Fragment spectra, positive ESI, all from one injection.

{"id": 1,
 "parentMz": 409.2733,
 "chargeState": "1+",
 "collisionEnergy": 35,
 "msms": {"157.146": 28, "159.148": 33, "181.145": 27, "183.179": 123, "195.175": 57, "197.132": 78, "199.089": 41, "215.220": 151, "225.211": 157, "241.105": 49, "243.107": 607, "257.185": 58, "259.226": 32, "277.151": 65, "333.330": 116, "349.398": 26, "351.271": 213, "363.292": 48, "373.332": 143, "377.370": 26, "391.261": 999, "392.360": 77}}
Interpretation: Tentative composition C27H37O3+. Some main peaks are unassigned, so the spectrum may be mixed. Elutes at 101.2 min.

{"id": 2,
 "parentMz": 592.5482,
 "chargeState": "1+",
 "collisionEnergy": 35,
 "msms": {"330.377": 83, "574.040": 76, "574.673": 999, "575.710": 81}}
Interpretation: Likely inorganic or metal-containing ion. This scan alone may not settle the call. Estimated probability 0.78. Elutes at 101.3 min.

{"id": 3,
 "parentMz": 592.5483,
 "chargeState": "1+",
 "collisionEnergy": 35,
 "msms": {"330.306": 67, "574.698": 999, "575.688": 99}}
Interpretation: Likely inorganic or metal-containing ion. This scan alone may not settle the call. Estimated probability 0.78. Elutes at 101.3 min.

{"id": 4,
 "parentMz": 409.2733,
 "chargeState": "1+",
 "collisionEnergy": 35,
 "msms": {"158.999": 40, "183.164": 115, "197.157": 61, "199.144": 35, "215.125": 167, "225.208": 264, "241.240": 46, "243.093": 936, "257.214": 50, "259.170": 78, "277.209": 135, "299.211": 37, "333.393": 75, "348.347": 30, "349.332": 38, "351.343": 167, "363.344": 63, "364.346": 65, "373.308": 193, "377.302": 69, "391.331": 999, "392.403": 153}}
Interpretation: Tentative composition C27H37O3+. This scan alone may not settle the call. Some main peaks are unassigned, so the spectrum may be mixed. Elutes at 101.3 min.

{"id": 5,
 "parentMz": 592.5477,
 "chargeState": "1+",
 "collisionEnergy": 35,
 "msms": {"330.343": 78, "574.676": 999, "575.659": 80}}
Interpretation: Likely inorganic or metal-containing ion. This scan alone may not settle the call. Estimated probability 0.78. Elutes at 101.2 min.

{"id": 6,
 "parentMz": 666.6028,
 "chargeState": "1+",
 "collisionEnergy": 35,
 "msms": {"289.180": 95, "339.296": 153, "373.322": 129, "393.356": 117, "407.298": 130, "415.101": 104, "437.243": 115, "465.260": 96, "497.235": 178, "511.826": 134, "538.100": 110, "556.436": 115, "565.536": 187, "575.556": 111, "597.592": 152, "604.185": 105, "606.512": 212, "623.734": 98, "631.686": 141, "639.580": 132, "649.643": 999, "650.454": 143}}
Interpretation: Tentative composition C41H80NO5+. Some main peaks are unassigned, so the spectrum may be mixed. Elutes at 101.7 min.

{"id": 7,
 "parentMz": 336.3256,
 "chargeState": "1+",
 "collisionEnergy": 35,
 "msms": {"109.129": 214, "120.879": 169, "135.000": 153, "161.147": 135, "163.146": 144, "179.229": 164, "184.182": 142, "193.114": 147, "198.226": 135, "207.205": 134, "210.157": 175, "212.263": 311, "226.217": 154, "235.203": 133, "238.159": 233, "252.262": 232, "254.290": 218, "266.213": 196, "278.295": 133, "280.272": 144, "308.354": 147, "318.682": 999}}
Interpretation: Formula: undetermined. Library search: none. Elutes at 101.7 min.

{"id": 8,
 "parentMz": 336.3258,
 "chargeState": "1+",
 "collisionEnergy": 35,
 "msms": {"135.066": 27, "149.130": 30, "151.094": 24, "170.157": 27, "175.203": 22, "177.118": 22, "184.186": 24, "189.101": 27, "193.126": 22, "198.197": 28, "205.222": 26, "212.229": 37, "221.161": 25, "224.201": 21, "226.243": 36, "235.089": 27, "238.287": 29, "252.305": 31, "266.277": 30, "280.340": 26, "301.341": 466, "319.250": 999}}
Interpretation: Tentative composition C22H42NO+. This scan alone may not settle the call. Some main peaks are unassigned, so the spectrum may be mixed. Elutes at 101.6 min.

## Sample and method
Listed for the study as a whole: Petroselinum crispum, blank sample
MS platform: LTQ-FT (Thermo Fisher Scientific)
This injection: treatment: cultivation shelf grown; tissue: root; organism: Petroselinum crispum
Dataset: LC-MS analysis of parsley
